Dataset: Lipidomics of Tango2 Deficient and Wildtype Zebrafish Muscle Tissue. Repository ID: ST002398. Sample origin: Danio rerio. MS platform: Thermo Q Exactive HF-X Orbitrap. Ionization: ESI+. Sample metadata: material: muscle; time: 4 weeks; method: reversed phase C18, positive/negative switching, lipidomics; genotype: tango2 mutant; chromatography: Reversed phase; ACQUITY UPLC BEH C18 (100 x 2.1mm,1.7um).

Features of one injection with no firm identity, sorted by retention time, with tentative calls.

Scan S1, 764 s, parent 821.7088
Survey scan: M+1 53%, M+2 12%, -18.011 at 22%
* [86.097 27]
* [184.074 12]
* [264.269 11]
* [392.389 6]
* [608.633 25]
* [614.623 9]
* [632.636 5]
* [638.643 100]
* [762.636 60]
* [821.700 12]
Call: Best ion formula, uncertain: C50H94NO7+. What was isolated is the M+1 isotope of that ion.

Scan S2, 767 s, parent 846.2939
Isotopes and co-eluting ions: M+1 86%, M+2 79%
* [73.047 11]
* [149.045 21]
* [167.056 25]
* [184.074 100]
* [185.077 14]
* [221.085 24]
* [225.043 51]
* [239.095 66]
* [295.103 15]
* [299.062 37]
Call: Reads as siloxane background ion.

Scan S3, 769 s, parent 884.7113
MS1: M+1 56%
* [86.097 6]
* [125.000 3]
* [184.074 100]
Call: C51H99NO8P+; most likely C51H98NO8P as [M+H]+. No structure assigned. Class: Glycerophospholipids.
Peak formulas, by exact mass: 86.097: C5H12N+; 184.074: C5H15NO4P+

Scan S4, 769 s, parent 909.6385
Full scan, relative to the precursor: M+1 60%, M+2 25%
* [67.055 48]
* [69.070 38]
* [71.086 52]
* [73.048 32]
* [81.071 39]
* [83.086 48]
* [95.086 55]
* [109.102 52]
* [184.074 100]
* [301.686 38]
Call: Fragments with one fitting formula: 109.102 C8H13+, 95.086 C7H11+, 83.086 C6H11+, 81.071 C6H9+, 71.086 C5H11+, 69.070 C5H9+, 67.055 C5H7+.

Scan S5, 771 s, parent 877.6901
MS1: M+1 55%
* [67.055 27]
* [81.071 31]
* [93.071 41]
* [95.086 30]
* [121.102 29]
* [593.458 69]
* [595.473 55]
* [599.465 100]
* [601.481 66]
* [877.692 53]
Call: Fragments with one fitting formula: 121.102 C9H13+, 95.086 C7H11+, 93.071 C7H9+, 81.071 C6H9+, 67.055 C5H7+.

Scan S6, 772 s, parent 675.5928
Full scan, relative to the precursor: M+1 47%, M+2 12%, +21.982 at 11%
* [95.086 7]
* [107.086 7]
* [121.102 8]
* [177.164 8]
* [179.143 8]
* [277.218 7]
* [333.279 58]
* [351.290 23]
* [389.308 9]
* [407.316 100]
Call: Best ion formula, uncertain: C43H79O5+.
Peak formulas, by exact mass: 95.086: C7H11+; 107.086: C8H11+; 121.102: C9H13+; 177.164: C13H21+; 179.143: C12H19O+; 277.218: C18H29O2+; 333.279: C22H37O2+; 351.290: C22H39O3+; 389.308: C25H41O3+; 407.316: C25H43O4+

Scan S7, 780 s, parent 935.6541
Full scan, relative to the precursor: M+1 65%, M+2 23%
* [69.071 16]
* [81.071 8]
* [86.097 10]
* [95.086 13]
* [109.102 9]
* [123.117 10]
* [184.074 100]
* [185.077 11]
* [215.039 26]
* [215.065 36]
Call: Fragments with one fitting formula: 123.117 C9H15+, 109.102 C8H13+, 95.086 C7H11+, 86.097 C5H12N+, 81.071 C6H9+, 69.071 C5H9+.

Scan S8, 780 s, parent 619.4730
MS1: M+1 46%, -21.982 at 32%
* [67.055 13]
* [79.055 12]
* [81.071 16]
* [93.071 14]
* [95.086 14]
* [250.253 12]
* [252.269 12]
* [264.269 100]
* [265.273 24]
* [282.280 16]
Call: Fragments with one fitting formula: 95.086 C7H11+, 93.071 C7H9+, 81.071 C6H9+, 79.055 C6H7+, 67.055 C5H7+.

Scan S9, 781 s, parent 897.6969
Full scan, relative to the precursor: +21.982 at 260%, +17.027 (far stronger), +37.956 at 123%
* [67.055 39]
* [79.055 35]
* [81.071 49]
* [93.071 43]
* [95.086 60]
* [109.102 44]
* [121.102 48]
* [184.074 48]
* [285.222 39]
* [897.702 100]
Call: Fragments with one fitting formula: 121.102 C9H13+, 109.102 C8H13+, 95.086 C7H11+, 93.071 C7H9+, 81.071 C6H9+, 79.055 C6H7+, 67.055 C5H7+.

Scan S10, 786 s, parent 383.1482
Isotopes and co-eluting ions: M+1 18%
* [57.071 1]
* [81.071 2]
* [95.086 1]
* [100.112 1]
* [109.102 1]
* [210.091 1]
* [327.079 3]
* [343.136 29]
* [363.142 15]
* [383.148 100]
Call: Neutral losses: HF to 363.142. Fragments with one fitting formula: 81.071 C6H9+.

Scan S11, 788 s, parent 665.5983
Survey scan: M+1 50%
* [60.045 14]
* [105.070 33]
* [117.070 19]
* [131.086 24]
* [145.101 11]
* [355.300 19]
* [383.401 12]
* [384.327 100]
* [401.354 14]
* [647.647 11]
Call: Best ion formula, uncertain: C44H77N2O2+.
Peak formulas, by exact mass: 60.045: C2H6NO+; 105.070: C8H9+; 117.070: C9H9+; 131.086: C10H11+; 145.101: C11H13+; 355.300: C25H39O+; 383.401: C24H51N2O+; 384.327: C26H42NO+; 401.354: C26H45N2O+
Structure candidates for C44H76N2O2 [M+H]+, most likely first: CCCCCCCCC=CCCCCCCCC(=O)NCc1cccc(CNC(=O)CCCCCCCC=CCCCCCCCC)c1, p=8%; CCCCCCCCC=CCCCCCCCC(=O)NCc1ccc(CNC(=O)CCCCCCCC=CCCCCCCCC)cc1, p=5%; none of these, p=87%

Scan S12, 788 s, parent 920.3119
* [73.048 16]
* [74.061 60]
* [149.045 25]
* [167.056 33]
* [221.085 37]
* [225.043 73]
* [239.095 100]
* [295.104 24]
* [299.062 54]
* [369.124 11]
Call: Reads as siloxane background ion. The spectrum may be mixed.

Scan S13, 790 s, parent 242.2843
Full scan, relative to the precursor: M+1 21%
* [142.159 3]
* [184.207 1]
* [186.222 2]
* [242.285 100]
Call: [M]+ of C16H36N; probably Tetrabutylammonium, CCCC[N+](CCCC)(CCCC)CCCC or a near isomer. Class: Organonitrogen compounds.
Peak formulas, by exact mass: 142.159: C9H20N+; 184.207: C12H26N+ (loss of C4H10); 186.222: C12H28N+ (loss of C4H8); 242.285: C16H36N+ precursor
Structure candidates for C16H36N [M]+, most likely first: Tetrabutylammonium, CCCC[N+](CCCC)(CCCC)CCCC, p=48%; none of these, p=52%

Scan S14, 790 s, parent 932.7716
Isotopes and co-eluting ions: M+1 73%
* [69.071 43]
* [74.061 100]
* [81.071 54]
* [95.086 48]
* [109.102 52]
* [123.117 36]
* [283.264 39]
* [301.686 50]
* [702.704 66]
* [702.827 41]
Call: Best ion formula, uncertain: C60H102NO6+.
Peak formulas, by exact mass: 69.071: C5H9+; 81.071: C6H9+; 95.086: C7H11+; 109.102: C8H13+; 123.117: C9H15+; 283.264: C18H35O2+; 702.704: C51H90+•

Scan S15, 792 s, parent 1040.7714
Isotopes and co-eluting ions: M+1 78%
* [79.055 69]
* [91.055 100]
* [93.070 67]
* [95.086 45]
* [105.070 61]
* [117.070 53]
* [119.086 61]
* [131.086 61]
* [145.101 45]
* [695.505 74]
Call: Best ion formula, uncertain: C69H102NO6+.
Peak formulas, by exact mass: 79.055: C6H7+; 91.055: C7H7+; 93.070: C7H9+; 95.086: C7H11+; 105.070: C8H9+; 117.070: C9H9+; 119.086: C9H11+; 131.086: C10H11+; 145.101: C11H13+; 695.505: C47H67O4+

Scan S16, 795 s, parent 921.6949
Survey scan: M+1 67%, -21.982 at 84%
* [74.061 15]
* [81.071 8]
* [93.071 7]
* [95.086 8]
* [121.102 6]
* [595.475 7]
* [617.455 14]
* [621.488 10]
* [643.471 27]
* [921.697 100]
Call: Best ion formula, uncertain: C59H94NaO6+.
Peak formulas, by exact mass: 81.071: C6H9+; 93.071: C7H9+; 95.086: C7H11+; 121.102: C9H13+; 617.455: C39H62NaO4+; 643.471: C41H64NaO4+; 921.697: C59H94NaO6+ precursor

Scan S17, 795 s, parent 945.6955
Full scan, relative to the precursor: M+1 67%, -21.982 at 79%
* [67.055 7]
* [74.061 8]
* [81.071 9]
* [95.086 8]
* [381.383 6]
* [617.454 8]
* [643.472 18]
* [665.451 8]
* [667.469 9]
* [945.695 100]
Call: Best ion formula, uncertain: C61H94NaO6+.
Peak formulas, by exact mass: 67.055: C5H7+; 81.071: C6H9+; 95.086: C7H11+; 617.454: C39H62NaO4+; 667.469: C43H64NaO4+; 945.695: C61H94NaO6+ precursor

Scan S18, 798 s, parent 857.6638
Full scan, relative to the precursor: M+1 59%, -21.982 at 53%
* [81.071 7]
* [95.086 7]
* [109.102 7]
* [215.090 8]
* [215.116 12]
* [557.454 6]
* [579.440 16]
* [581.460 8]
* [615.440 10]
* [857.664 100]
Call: Best ion formula, uncertain: C54H90NaO6+.
Peak formulas, by exact mass: 81.071: C6H9+; 95.086: C7H11+; 109.102: C8H13+; 215.090: C8H16NaO5+; 557.454: C34H62NaO4+; 579.440: C36H60NaO4+; 581.460: C38H61O4+; 615.440: C39H60NaO4+; 857.664: C54H90NaO6+ precursor

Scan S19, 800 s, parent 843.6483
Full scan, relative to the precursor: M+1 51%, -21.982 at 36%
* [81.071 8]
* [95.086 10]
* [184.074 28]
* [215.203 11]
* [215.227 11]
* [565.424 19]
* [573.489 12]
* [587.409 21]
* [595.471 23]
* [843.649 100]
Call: Fragments with one fitting formula: 95.086 C7H11+, 81.071 C6H9+.

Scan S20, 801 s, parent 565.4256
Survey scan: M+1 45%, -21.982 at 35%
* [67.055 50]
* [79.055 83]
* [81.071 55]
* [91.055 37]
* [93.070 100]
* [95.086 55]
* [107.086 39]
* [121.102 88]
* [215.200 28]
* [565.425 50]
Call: Best ion formula, uncertain: C35H58NaO4+. Another ion of the same compound would help confirm this.
Peak formulas, by exact mass: 67.055: C5H7+; 79.055: C6H7+; 81.071: C6H9+; 91.055: C7H7+; 93.070: C7H9+; 95.086: C7H11+; 107.086: C8H11+; 121.102: C9H13+; 565.425: C35H58NaO4+ precursor

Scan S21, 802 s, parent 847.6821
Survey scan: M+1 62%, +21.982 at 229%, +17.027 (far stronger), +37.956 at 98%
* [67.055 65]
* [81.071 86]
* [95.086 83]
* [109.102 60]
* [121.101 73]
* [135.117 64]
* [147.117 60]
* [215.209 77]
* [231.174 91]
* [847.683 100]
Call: Fragments with one fitting formula: 147.117 C11H15+, 135.117 C10H15+, 121.101 C9H13+, 109.102 C8H13+, 95.086 C7H11+, 81.071 C6H9+, 67.055 C5H7+.

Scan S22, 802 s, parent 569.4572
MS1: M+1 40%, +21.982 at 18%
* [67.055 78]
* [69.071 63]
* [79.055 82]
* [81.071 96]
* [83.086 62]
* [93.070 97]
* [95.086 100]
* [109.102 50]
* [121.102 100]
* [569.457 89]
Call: Best ion formula, uncertain: C37H61O4+.
Peak formulas, by exact mass: 67.055: C5H7+; 69.071: C5H9+; 79.055: C6H7+; 81.071: C6H9+; 83.086: C6H11+; 93.070: C7H9+; 95.086: C7H11+; 109.102: C8H13+; 121.102: C9H13+; 569.457: C37H61O4+ precursor

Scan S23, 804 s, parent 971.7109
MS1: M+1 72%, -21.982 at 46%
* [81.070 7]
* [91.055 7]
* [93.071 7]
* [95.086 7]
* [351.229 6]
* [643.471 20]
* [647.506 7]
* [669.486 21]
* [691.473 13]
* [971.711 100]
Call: Best ion formula, uncertain: C63H96NaO6+.
Peak formulas, by exact mass: 81.070: C6H9+; 91.055: C7H7+; 93.071: C7H9+; 95.086: C7H11+; 351.229: C22H32NaO2+; 669.486: C43H66NaO4+; 971.711: C63H96NaO6+ precursor

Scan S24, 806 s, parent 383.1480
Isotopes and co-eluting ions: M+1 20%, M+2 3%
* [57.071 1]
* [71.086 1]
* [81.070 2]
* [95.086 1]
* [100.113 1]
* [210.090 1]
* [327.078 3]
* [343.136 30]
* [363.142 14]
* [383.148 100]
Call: Neutral losses: HF to 363.142. Fragments with one fitting formula: 81.070 C6H9+.

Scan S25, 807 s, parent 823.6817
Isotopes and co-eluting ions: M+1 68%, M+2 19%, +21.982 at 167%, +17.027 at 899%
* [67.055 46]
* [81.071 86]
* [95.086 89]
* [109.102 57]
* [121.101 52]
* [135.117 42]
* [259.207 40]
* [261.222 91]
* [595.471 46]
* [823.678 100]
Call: Fragments with one fitting formula: 135.117 C10H15+, 121.101 C9H13+, 109.102 C8H13+, 95.086 C7H11+, 81.071 C6H9+, 67.055 C5H7+.

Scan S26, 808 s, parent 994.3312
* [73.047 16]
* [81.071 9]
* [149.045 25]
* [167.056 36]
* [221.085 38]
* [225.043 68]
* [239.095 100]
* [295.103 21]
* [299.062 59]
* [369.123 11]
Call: Reads as siloxane background ion.

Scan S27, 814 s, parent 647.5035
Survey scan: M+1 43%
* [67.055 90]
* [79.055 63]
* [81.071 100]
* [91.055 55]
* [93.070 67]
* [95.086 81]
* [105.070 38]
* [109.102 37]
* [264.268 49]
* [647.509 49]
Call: C43H67O4+; most likely C43H68O5 as [M+H-H2O]+. No structure assigned.
Peak formulas, by exact mass: 67.055: C5H7+; 79.055: C6H7+; 81.071: C6H9+; 91.055: C7H7+; 93.070: C7H9+; 95.086: C7H11+; 105.070: C8H9+; 109.102: C8H13+; 647.509: C43H67O4+ precursor

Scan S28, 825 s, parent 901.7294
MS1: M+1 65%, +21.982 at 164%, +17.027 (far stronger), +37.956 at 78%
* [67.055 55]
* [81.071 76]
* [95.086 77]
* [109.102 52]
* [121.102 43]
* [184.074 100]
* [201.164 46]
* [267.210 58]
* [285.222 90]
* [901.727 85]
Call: Fragments with one fitting formula: 121.102 C9H13+, 109.102 C8H13+, 95.086 C7H11+, 81.071 C6H9+, 67.055 C5H7+.

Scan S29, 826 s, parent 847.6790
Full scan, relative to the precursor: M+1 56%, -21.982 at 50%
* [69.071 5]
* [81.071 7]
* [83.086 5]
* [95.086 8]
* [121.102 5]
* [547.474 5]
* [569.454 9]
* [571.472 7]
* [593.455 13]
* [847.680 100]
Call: C53H92NaO6+; most likely C53H92O6 as [M+Na]+. No structure assigned. Class: Glycerolipids.
Peak formulas, by exact mass: 69.071: C5H9+; 81.071: C6H9+; 83.086: C6H11+; 95.086: C7H11+; 121.102: C9H13+; 569.454: C35H62NaO4+; 593.455: C37H62NaO4+; 847.680: C53H92NaO6+ precursor

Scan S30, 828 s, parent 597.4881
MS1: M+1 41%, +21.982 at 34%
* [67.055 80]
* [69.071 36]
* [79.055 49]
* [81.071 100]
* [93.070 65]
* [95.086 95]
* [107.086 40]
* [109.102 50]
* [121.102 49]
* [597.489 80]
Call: Best ion formula, uncertain: C39H65O4+.
Peak formulas, by exact mass: 67.055: C5H7+; 69.071: C5H9+; 79.055: C6H7+; 81.071: C6H9+; 93.070: C7H9+; 95.086: C7H11+; 107.086: C8H11+; 109.102: C8H13+; 121.102: C9H13+; 597.489: C39H65O4+ precursor

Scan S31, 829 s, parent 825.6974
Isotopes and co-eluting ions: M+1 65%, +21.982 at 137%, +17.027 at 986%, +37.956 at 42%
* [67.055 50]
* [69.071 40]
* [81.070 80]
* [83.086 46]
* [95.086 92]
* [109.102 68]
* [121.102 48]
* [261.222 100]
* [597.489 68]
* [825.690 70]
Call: Fragments with one fitting formula: 121.102 C9H13+, 109.102 C8H13+, 95.086 C7H11+, 83.086 C6H11+, 81.070 C6H9+, 69.071 C5H9+, 67.055 C5H7+.

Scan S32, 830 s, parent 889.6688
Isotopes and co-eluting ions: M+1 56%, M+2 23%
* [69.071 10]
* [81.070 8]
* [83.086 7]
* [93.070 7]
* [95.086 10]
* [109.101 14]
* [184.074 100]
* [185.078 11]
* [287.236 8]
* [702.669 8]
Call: Fragments with one fitting formula: 109.101 C8H13+, 95.086 C7H11+, 93.070 C7H9+, 83.086 C6H11+, 81.070 C6H9+, 69.071 C5H9+.

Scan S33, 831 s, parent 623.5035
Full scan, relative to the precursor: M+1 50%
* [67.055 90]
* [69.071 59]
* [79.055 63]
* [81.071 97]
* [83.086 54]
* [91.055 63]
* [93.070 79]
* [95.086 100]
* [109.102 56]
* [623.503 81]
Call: Best ion formula, uncertain: C41H67O4+.
Peak formulas, by exact mass: 67.055: C5H7+; 69.071: C5H9+; 79.055: C6H7+; 81.071: C6H9+; 83.086: C6H11+; 91.055: C7H7+; 93.070: C7H9+; 95.086: C7H11+; 109.102: C8H13+; 623.503: C41H67O4+ precursor

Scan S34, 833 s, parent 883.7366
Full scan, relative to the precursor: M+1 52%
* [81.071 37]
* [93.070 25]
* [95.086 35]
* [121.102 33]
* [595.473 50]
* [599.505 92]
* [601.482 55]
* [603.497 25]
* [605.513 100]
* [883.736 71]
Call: Fragments with one fitting formula: 121.102 C9H13+, 95.086 C7H11+, 93.070 C7H9+, 81.071 C6H9+.
